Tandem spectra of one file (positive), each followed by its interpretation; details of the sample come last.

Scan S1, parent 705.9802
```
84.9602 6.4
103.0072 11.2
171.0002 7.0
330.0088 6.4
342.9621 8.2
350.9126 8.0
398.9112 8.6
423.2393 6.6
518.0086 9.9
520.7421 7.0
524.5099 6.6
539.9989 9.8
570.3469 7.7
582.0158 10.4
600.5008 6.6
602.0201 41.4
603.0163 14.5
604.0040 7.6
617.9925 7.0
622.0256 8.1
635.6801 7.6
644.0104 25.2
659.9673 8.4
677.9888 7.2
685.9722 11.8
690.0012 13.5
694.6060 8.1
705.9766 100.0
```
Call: Mass differences fit HF to 685.9722. Formula: undetermined. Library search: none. tR 4 s.

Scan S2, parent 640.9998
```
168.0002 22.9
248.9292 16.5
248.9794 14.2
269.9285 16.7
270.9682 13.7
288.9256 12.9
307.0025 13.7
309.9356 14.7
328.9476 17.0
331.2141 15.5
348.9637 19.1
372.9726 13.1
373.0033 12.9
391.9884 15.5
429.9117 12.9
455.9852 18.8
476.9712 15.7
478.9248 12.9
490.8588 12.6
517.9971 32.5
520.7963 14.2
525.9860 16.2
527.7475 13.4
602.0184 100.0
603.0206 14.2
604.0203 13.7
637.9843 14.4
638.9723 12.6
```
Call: Likely inorganic or metal-containing ion. tR 137 s.

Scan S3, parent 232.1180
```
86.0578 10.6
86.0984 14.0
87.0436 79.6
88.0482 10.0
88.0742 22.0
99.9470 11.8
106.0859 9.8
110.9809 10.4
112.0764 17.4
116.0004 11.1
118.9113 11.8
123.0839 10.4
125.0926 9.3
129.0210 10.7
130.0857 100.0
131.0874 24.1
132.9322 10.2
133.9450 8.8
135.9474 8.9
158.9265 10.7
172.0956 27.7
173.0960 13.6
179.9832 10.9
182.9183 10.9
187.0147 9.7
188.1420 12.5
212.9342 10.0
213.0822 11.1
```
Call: C10H18NO5+; most likely C10H17NO5 as [M+H]+. No structure assigned. tR 189 s.

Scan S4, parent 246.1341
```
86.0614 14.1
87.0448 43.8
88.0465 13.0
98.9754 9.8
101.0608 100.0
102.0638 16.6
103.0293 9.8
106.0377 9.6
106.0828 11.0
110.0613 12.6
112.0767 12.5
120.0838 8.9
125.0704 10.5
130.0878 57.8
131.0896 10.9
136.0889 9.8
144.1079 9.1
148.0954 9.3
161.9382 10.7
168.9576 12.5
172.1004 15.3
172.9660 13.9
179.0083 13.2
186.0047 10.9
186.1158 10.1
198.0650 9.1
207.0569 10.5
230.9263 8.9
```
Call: Composition C11H20NO5+; not identified further. This scan alone may not settle the call. Some main peaks are unassigned, so the spectrum may be mixed. tR 220 s.

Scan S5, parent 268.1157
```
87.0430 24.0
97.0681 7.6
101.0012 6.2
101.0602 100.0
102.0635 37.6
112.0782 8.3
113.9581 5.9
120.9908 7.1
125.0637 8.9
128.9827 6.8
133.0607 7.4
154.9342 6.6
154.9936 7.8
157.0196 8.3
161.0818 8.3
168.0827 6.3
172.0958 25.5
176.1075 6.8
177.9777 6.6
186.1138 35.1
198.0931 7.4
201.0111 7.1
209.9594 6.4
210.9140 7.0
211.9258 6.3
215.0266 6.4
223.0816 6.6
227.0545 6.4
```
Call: Composition C11H19NNaO5+; not identified further. This ion alone may not settle the call. tR 220 s.

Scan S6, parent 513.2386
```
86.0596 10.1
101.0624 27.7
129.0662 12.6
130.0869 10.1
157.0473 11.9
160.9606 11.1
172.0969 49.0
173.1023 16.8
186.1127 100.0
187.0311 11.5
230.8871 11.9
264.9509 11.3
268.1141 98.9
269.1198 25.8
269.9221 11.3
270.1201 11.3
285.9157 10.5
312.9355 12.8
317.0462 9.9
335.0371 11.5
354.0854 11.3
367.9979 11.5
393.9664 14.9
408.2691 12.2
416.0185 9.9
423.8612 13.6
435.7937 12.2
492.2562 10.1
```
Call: Low-mass fragments fit 172.0969 C8H14NO3+, 130.0869 C6H12NO2+, 129.0662 C5H9N2O2+, 86.0596 C4H8NO+. Formula: undetermined. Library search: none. tR 223 s.

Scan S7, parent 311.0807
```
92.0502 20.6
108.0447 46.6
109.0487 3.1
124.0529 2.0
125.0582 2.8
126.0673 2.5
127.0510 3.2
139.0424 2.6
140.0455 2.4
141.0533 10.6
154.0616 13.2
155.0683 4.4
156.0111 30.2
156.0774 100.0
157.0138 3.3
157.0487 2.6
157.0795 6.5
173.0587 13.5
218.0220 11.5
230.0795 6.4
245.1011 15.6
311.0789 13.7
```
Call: [M+H]+ of C12H14N4O4S, probably Sulfadimethoxine, COc1cc(NS(=O)(=O)c2ccc(N)cc2)nc(OC)n1. Likely class: Benzene and substituted derivatives. tR 259 s.
Structure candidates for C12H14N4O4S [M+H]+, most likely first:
  Sulfadimethoxine, COc1cc(NS(=O)(=O)c2ccc(N)cc2)nc(OC)n1 (0.78)
  sulphamoprine, COc1cc(OC)nc(NS(=O)(=O)c2ccc(N)cc2)n1 (0.09)
  Sulfadoxine, COc1ncnc(NS(=O)(=O)c2ccc(N)cc2)c1OC (0.05)
  none of these (0.08)
Peaks:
  92.0502 C6H6N+ (*c1ccc(N)cc1)
  108.0447 C6H6NO+
  141.0533 C5H7N3O2+•
  154.0616 C6H8N3O2+ (*Nc1cc(OC)nc(OC)n1)
  156.0111 C6H6NO2S+ (*S(=O)(=O)c1ccc(N)cc1)
  156.0774 C6H10N3O2+ (*Nc1cc(OC)nc(OC)n1)
  218.0220 C6H8N3O4S+ (*S(=O)(=O)Nc1cc(OC)nc(OC)n1)
  311.0789 precursor

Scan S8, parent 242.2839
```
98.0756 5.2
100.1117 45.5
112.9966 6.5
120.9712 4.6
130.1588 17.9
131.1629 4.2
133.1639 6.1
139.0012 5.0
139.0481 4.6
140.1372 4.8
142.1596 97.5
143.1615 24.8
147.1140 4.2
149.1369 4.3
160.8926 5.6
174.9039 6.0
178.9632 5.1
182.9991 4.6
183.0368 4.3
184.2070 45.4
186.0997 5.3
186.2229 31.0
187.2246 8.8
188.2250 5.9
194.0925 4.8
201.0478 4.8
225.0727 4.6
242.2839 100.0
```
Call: Composition C16H36N+; not identified further. Likely class: Organonitrogen compounds. This scan alone may not settle the call. tR 302 s.
Peaks:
  100.1117 C6H14N+
  130.1588 C8H20N+
  142.1596 C9H20N+
  242.2839 precursor

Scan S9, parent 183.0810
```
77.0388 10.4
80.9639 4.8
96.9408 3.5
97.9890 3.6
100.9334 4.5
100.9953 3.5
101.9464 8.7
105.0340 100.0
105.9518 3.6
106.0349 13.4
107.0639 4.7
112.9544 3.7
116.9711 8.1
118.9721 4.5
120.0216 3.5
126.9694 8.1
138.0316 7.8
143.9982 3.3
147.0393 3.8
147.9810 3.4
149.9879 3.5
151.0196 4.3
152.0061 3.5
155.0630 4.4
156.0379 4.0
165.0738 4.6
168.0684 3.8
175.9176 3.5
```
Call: [M+H]+ of C13H10O; best candidate, uncertain: Benzophenone, O=C(c1ccccc1)c1ccccc1. This scan alone may not settle the call. tR 357 s.
Structure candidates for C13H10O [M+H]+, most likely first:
  Benzophenone, O=C(c1ccccc1)c1ccccc1 (0.54)
  Carlina oxide, C(#Cc1ccco1)Cc1ccccc1 (0.06)
  2-(3-phenylpropa-1,2-dienyl)furan, C(=Cc1ccccc1)=Cc1ccco1 (0.04)
  none of these (0.36)
Peaks:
  77.0388 C6H5+
  105.0340 C7H5O+ (loss of C6H6)

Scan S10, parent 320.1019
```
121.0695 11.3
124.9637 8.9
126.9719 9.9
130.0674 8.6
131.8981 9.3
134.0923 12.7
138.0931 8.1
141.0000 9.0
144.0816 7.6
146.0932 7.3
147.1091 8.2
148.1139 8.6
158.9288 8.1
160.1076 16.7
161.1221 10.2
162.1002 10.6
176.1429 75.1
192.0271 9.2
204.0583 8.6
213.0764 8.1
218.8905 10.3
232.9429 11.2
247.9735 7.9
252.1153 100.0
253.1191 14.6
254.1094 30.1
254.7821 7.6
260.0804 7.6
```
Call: C15H20ClNNaO3+; most likely C15H20ClNO3 as [M+Na]+. No structure assigned. This scan alone may not settle the call. tR 360 s.
Peaks:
  144.0816 C10H10N+
  146.0932 C8H13NNa+
  176.1429 C12H18N+
  204.0583 C12H11ClN+
  252.1153 C14H19ClNO+ (loss of CHNaO2)
  260.0804 C13H16ClNNaO+ (loss of C2H4O2)

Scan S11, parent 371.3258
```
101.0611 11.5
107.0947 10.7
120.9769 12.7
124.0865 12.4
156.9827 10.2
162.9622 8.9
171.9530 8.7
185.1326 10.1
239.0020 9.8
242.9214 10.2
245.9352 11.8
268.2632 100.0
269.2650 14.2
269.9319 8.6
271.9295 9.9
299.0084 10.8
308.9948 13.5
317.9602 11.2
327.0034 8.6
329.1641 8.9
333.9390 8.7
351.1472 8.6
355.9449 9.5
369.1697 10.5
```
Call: Tentative composition C21H43N2O3+. Some main peaks are unassigned, so the spectrum may be mixed. tR 362 s.

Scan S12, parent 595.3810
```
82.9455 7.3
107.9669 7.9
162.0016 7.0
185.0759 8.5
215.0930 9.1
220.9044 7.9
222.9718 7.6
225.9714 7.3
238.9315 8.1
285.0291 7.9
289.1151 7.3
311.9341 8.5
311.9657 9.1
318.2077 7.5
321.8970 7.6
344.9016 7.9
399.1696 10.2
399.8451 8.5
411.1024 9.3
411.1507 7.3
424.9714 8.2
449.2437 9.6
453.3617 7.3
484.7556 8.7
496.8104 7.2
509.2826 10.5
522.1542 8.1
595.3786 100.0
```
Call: Tentative composition C31H56NaO9+. This ion alone may not settle the call. tR 440 s.

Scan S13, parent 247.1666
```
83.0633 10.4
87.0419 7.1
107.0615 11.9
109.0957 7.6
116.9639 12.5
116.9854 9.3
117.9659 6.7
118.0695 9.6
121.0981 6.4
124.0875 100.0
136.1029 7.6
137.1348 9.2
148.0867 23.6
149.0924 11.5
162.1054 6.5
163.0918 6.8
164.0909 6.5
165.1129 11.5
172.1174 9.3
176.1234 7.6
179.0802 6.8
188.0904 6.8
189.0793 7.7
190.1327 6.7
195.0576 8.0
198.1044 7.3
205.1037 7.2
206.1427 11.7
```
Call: Tentative composition C12H19N6+. This scan alone may not settle the call. tR 471 s.
Peaks:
  124.0875 C6H10N3+
  148.0867 C8H10N3+ (loss of C4H9N3)
  165.1129 C8H13N4+ (loss of C4H6N2)

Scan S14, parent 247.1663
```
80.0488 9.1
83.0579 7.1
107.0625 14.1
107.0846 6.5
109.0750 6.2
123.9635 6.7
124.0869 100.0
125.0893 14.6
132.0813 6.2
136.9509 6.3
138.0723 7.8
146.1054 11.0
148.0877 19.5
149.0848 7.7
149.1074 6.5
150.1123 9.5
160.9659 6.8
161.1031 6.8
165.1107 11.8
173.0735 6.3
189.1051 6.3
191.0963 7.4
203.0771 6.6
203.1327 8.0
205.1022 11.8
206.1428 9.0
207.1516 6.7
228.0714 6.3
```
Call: Tentative composition C12H19N6+. tR 503 s.
Peaks:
  80.0488 C5H6N+
  107.0846 C8H11+
  124.0869 C6H10N3+
  132.0813 C9H10N+
  148.0877 C8H10N3+ (loss of C4H9N3)
  149.1074 C9H13N2+ (loss of C3H6N4)

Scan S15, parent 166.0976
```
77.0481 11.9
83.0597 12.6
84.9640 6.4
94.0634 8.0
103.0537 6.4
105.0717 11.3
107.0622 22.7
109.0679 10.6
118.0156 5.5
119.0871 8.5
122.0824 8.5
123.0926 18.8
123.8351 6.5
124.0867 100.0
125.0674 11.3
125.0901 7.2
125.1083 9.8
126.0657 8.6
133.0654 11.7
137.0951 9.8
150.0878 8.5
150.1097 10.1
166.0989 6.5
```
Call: Tentative composition C8H12N3O+. tR 522 s.
Peaks:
  83.0597 C4H7N2+ (loss of C4H5NO)
  123.0926 C7H11N2+ (loss of HNCO)
  124.0867 C6H10N3+ (loss of C2H2O)
  126.0657 C5H8N3O+ (loss of C3H4)
  166.0989 precursor

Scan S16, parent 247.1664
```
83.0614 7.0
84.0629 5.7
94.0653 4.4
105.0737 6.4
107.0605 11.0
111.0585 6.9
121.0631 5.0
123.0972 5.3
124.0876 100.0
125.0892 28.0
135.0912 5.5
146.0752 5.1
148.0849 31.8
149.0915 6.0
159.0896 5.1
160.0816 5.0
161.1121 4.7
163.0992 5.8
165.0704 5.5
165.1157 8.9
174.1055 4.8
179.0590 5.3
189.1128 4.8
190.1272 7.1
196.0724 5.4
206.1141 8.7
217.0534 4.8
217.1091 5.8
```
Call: Composition C12H19N6+; not identified further. This scan alone may not settle the call. tR 535 s.
Peaks:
  94.0653 C6H8N+
  107.0605 C6H7N2+
  124.0876 C6H10N3+
  135.0912 C8H11N2+
  189.1128 C10H13N4+ (loss of C2H6N2)

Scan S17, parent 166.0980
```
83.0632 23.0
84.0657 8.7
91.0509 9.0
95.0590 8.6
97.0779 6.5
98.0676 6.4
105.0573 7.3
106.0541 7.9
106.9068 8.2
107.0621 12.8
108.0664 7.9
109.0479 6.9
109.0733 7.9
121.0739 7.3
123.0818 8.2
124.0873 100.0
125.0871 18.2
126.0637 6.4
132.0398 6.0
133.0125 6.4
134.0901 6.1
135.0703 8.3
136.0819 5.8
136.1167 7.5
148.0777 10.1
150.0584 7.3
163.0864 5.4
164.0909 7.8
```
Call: C8H12N3O+; most likely C8H11N3O as [M+H]+. No structure assigned. This scan alone may not settle the call. tR 554 s.
Structure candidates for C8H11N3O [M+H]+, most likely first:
  CC(=O)Nc1cc(C)cc(N)n1 (in silico) (0.04)
  CC(=O)Nc1nc(N)ccc1C (in silico) (0.04)
  CC(=O)Nc1ccc(C)c(N)n1 (in silico) (0.03)
  none of these (0.89)
Peaks:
  124.0873 C6H10N3+ (loss of C2H2O)

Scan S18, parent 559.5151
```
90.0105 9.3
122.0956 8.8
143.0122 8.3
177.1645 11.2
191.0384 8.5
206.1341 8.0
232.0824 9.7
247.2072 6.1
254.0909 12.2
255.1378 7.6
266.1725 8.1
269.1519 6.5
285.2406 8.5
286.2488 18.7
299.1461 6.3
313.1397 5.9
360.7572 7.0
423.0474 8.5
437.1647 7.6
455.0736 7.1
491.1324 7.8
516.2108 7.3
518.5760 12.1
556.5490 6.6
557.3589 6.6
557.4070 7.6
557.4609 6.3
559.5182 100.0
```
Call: Tentative composition C34H68N2NaO2+. This ion alone may not settle the call. tR 564 s.

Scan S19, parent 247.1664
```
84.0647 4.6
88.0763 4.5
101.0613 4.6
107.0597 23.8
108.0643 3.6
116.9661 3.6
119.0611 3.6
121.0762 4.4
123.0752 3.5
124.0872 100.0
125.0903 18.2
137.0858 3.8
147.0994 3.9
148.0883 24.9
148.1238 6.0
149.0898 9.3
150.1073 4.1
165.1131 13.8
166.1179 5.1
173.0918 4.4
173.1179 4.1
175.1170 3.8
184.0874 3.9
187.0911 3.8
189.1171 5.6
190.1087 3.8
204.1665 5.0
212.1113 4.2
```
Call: Composition C12H19N6+; not identified further. This scan alone may not settle the call. tR 567 s.
Peaks:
  107.0597 C6H7N2+
  121.0762 C7H9N2+
  124.0872 C6H10N3+
  165.1131 C8H13N4+ (loss of C4H6N2)

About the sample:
Organism or sample type: Rattus norvegicus
MS platform: maXis
Method: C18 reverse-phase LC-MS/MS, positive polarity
Material: feces
Title: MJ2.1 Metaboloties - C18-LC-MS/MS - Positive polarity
Keywords: MJ2.1 metabolites
